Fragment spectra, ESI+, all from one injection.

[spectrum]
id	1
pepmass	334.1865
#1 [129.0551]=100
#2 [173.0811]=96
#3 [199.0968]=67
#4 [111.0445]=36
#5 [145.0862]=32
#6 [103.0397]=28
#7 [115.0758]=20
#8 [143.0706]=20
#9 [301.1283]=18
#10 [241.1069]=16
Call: C15H28NO7+; most likely C15H24O7 as [M+NH4]+. No structure assigned. RT = 4.8 min.
Fragment ions: 103.0397 C4H7O3+; 111.0445 C6H7O2+; 115.0758 C6H11O2+; 129.0551 C6H9O3+; 145.0862 C7H13O3+; 173.0811 C8H13O4+; 199.0968 C10H15O4+; 241.1069 C12H17O5+ (loss of C3H11NO2)

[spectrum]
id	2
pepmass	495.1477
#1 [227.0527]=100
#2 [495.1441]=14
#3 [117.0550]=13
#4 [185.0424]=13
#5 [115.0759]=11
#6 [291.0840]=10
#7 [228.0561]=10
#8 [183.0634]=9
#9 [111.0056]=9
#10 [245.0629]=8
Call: C21H28NaO12+; most likely C21H28O12 as [M+Na]+. No structure assigned. RT = 4.8 min.
Fragment ions: 111.0056 C3H4NaO3+; 115.0759 C6H11O2+; 117.0550 C5H9O3+; 183.0634 C7H12NaO4+; 185.0424 C6H10NaO5+; 227.0527 C8H12NaO6+; 245.0629 C8H14NaO7+; 291.0840 C13H16NaO6+; 495.1441 C21H28NaO12+ (precursor)

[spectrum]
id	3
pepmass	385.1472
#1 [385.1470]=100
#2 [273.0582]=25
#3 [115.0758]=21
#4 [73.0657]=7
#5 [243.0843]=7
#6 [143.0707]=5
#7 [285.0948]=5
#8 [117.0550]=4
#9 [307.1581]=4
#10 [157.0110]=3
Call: C16H26NaO9+; most likely C16H26O9 as [M+Na]+. No structure assigned. Another ion of the same compound would help confirm this. RT = 4.8 min.
Fragment ions: 73.0657 C4H9O+; 115.0758 C6H11O2+; 117.0550 C5H9O3+; 157.0110 C4H6NaO5+; 243.0843 C9H16NaO6+; 273.0582 C9H14NaO8+; 285.0948 C11H18NaO7+; 385.1470 C16H26NaO9+ (precursor)

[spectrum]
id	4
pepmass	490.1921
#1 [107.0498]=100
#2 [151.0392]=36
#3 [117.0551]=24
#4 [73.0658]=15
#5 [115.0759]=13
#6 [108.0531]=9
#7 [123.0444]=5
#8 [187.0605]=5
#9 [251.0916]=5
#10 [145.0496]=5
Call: Best ion formula, uncertain: C21H32NO12+. RT = 4.8 min.
Fragment ions: 73.0658 C4H9O+; 107.0498 C7H7O+; 115.0759 C6H11O2+; 117.0551 C5H9O3+; 123.0444 C7H7O2+; 145.0496 C6H9O4+; 151.0392 C8H7O3+; 187.0605 C8H11O5+; 251.0916 C13H15O5+

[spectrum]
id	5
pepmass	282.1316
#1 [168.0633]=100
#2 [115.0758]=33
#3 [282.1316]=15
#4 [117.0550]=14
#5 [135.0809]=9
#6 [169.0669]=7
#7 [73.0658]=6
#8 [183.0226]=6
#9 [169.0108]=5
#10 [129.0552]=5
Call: Best ion formula, uncertain: C12H21NNaO5+. Class: Carboxylic acids and derivatives. RT = 4.8 min.
Fragment ions: 73.0658 C4H9O+; 115.0758 C6H11O2+; 117.0550 C5H9O3+; 129.0552 C6H9O3+; 135.0809 C9H11O+; 168.0633 C6H11NNaO3+; 169.0108 C5H6NaO5+; 282.1316 C12H21NNaO5+ (precursor)

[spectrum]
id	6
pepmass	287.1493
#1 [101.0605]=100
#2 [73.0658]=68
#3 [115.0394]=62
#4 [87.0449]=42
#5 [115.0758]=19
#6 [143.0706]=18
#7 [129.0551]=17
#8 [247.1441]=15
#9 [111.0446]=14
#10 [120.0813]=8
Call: Best ion formula, uncertain: C14H23O6+. The call may need more than this one scan. RT = 4.8 min.
Fragment ions: 73.0658 C4H9O+; 87.0449 C4H7O2+; 101.0605 C5H9O2+; 111.0446 C6H7O2+; 115.0394 C5H7O3+; 115.0758 C6H11O2+; 129.0551 C6H9O3+
Possible structures for C14H22O6 [M+H]+ (probability): C=C(C)C(=O)OCCOCCOCCOC(=O)C(=C)C (0.35); something else (0.65)

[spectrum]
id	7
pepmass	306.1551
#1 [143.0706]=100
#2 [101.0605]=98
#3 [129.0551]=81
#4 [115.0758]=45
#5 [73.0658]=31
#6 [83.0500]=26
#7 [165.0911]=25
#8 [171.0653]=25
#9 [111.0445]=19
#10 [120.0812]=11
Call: Best ion formula, uncertain: C13H24NO7+. RT = 4.8 min.
Fragment ions: 73.0658 C4H9O+; 83.0500 C5H7O+; 101.0605 C5H9O2+; 111.0445 C6H7O2+; 115.0758 C6H11O2+; 129.0551 C6H9O3+; 165.0911 C10H13O2+; 171.0653 C8H11O4+

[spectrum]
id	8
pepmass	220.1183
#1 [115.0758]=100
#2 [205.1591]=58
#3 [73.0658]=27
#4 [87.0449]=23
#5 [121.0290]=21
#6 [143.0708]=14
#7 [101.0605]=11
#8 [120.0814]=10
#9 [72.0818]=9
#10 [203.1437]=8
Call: Small ions: 101.0605 C5H9O2+, 87.0449 C4H7O2+, 73.0658 C4H9O+, 72.0818 C4H10N+. No confident formula. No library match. RT = 4.8 min

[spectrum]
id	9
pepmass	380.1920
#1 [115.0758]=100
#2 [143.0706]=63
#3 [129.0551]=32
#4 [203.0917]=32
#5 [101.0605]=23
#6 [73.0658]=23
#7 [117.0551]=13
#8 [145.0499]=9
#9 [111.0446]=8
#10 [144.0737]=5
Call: C16H30NO9+; most likely C16H26O9 as [M+NH4]+. No structure assigned. RT = 4.9 min.
Fragment ions: 73.0658 C4H9O+; 101.0605 C5H9O2+; 111.0446 C6H7O2+; 115.0758 C6H11O2+; 117.0551 C5H9O3+; 129.0551 C6H9O3+; 145.0499 C6H9O4+; 203.0917 C9H15O5+

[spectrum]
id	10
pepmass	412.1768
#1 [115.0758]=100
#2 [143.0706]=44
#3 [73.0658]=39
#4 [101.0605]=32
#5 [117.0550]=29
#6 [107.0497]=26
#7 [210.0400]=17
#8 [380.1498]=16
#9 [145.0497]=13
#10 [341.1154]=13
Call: Small ions: 117.0550 C5H9O3+, 101.0605 C5H9O2+, 73.0658 C4H9O+. Tentative formulas, best first: C23H26NO6+ (92% of fragment height). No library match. RT = 4.9 min

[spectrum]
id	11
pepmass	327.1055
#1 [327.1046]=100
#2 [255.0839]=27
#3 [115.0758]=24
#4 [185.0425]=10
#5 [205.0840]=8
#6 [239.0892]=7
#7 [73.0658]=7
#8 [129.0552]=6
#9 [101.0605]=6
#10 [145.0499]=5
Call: Small ions: 101.0605 C5H9O2+, 73.0658 C4H9O+. Tentative formulas, best first: C13H20NaO8+ (93% of fragment height). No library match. RT = 4.9 min

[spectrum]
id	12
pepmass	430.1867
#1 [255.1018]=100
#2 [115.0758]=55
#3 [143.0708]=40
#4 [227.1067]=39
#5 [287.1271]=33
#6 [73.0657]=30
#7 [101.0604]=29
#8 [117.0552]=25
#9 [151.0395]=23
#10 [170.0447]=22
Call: C23H28NO7+; most likely C23H27NO7 as [M+H]+. No structure assigned. RT = 4.9 min.
Fragment ions: 73.0657 C4H9O+; 101.0604 C5H9O2+; 115.0758 C6H11O2+; 117.0552 C5H9O3+; 151.0395 C8H7O3+; 170.0447 C7H8NO4+; 227.1067 C15H15O2+; 255.1018 C16H15O3+; 287.1271 C17H19O4+

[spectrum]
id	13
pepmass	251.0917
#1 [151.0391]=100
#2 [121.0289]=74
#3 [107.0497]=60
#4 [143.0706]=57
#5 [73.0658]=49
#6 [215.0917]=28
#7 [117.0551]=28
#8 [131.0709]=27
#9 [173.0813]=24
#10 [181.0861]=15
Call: Best ion formula, uncertain: C13H15O5+. RT = 4.9 min.
Fragment ions: 73.0658 C4H9O+; 107.0497 C7H7O+; 117.0551 C5H9O3+; 121.0289 C7H5O2+; 131.0709 C6H11O3+; 151.0391 C8H7O3+; 181.0861 C10H13O3+ (loss of C3H2O2)

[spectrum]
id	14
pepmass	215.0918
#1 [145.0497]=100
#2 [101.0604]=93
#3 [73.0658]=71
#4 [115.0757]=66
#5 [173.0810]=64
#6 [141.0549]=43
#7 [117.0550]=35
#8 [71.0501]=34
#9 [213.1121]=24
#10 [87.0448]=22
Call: Best ion formula, uncertain: C10H15O5+. RT = 4.9 min.
Fragment ions: 71.0501 C4H7O+; 73.0658 C4H9O+; 87.0448 C4H7O2+; 101.0604 C5H9O2+; 115.0757 C6H11O2+; 117.0550 C5H9O3+ (loss of C5H6O2); 141.0549 C7H9O3+ (loss of C3H6O2); 145.0497 C6H9O4+ (loss of C4H6O); 173.0810 C8H13O4+ (loss of C2H2O)

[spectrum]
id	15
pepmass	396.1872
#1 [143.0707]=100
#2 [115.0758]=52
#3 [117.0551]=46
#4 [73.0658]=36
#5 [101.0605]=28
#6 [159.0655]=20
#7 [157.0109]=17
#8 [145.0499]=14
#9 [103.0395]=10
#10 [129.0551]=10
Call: Best ion formula, uncertain: C16H30NO10+. RT = 4.9 min.
Fragment ions: 73.0658 C4H9O+; 101.0605 C5H9O2+; 103.0395 C4H7O3+; 115.0758 C6H11O2+; 117.0551 C5H9O3+; 129.0551 C6H9O3+; 145.0499 C6H9O4+; 159.0655 C7H11O4+

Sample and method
Species: Fusarium fujikuroi
Instrument: Q Exactive
This injection: medium: high-nitrogen ICI medium (60 mM NH4NO3); material: culture extract; treatment: conditioned medium of R. solanacearum ΔrmyA mutant (no ralsolamycin)
Data set: Fusarium
MassIVE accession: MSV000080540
